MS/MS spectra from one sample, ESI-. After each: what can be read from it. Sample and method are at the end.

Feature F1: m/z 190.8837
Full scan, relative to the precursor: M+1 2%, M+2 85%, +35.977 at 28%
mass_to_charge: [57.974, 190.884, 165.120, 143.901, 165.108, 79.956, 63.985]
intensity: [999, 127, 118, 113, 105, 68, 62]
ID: Reads as inorganic or metal-containing ion. Eluted at 14.5 min. Energy setting: 30.

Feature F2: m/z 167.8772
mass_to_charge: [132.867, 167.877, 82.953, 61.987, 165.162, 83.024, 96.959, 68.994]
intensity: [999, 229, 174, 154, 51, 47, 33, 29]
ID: Reads as inorganic or metal-containing ion. The spectrum may be mixed. Eluted at 15.3 min. Energy setting: 30.

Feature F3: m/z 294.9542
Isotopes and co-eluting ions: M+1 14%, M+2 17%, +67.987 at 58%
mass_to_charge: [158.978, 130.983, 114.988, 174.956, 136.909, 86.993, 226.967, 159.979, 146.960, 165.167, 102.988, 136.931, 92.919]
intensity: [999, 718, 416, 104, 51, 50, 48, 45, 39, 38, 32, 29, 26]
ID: Reads as inorganic or metal-containing ion. Eluted at 15.6 min. Energy setting: 30.

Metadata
Mass spectrometer: Thermo Q Exactive Orbitrap
This injection: run type: pooled QC; method: negative mode, reversed phase; material: Cultured cells; chromatography: Reversed phase; Acquity UPLC HSS T3 (150 x 2.1mm,1.8um)
Project: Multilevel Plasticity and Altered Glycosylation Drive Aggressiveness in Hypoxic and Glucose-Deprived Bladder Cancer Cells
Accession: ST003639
